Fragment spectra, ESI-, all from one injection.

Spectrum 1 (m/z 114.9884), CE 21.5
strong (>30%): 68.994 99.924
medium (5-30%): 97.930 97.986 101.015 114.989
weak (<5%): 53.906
Reads as inorganic or metal-containing ion. This scan alone may not settle the call. The spectrum may be mixed. Elutes at 1565 s.

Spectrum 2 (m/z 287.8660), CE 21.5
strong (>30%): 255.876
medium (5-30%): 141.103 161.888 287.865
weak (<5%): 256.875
Reads as inorganic or metal-containing ion. This scan alone may not settle the call. Elutes at 1568 s.

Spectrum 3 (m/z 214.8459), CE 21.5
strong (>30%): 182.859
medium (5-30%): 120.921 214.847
Reads as inorganic or metal-containing ion. This scan alone may not settle the call. The spectrum may be mixed. Elutes at 1567 s.

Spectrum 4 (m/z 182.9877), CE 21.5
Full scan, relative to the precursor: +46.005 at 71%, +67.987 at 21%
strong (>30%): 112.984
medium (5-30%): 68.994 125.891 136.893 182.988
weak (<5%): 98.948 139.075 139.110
Reads as inorganic or metal-containing ion. Elutes at 1570 s.

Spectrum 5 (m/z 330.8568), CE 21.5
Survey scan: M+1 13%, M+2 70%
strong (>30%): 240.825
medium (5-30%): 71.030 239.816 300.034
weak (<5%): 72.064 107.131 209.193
Reads as inorganic or metal-containing ion. This scan alone may not settle the call. Elutes at 1565 s.

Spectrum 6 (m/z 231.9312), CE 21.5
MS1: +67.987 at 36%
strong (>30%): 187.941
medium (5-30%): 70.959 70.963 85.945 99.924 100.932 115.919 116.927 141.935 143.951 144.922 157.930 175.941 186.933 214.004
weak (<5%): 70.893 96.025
Reads as inorganic or metal-containing ion. Elutes at 1570 s.

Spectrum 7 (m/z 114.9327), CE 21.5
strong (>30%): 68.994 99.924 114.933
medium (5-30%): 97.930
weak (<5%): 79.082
Reads as inorganic or metal-containing ion. This scan alone may not settle the call. The spectrum may be mixed. Elutes at 1566 s.

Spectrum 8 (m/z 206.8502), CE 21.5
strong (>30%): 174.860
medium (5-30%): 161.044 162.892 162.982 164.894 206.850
Reads as inorganic or metal-containing ion. The spectrum may be mixed. Elutes at 1565 s.

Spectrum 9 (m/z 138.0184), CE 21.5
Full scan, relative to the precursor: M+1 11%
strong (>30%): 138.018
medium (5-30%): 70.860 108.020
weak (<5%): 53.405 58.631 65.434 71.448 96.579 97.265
Reads as inorganic or metal-containing ion. This scan alone may not settle the call. Elutes at 1571 s.

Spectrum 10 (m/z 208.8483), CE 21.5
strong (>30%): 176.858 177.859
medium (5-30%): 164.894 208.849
Reads as inorganic or metal-containing ion. Elutes at 1565 s.

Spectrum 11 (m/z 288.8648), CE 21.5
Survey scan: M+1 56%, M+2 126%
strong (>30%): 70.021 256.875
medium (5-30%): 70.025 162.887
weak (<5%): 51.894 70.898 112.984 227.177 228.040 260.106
Reads as inorganic or metal-containing ion. This scan alone may not settle the call. Elutes at 1568 s.

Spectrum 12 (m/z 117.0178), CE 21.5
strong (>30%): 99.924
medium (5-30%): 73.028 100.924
Reads as inorganic or metal-containing ion. The spectrum may be mixed. Elutes at 1566 s.

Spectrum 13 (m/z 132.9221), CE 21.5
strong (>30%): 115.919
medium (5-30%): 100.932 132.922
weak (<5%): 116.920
Reads as inorganic or metal-containing ion. This scan alone may not settle the call. Elutes at 1570 s.

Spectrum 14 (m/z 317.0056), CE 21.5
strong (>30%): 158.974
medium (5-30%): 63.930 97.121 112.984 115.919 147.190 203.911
Reads as inorganic or metal-containing ion. This scan alone may not settle the call. Elutes at 1563 s.

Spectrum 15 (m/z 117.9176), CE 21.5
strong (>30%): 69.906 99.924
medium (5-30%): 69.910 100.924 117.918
Reads as inorganic or metal-containing ion. The spectrum may be mixed. Elutes at 1569 s.

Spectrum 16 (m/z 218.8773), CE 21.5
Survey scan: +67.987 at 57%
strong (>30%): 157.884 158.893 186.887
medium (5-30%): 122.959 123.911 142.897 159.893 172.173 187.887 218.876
Reads as inorganic or metal-containing ion. Elutes at 1566 s.

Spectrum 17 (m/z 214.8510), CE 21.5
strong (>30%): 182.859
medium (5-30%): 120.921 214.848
Reads as inorganic or metal-containing ion. This scan alone may not settle the call. The spectrum may be mixed. Elutes at 1567 s.

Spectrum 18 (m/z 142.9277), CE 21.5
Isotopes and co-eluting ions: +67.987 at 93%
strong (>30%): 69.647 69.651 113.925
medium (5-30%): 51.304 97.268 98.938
Reads as inorganic or metal-containing ion. This scan alone may not settle the call. Elutes at 1563 s.

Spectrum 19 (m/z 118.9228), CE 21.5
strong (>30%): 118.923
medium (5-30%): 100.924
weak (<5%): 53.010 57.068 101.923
Reads as inorganic or metal-containing ion. The spectrum may be mixed. Elutes at 1568 s.

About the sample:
Source: Solanum lycopersicum
Instrument: Thermo Q Exactive Plus Orbitrap
Strain: Moneymaker
Treatment: hypoxia (48 h waterlogging)
Material: roots
Extract: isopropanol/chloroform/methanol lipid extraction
Method: C30 reversed phase, negative mode
Dataset: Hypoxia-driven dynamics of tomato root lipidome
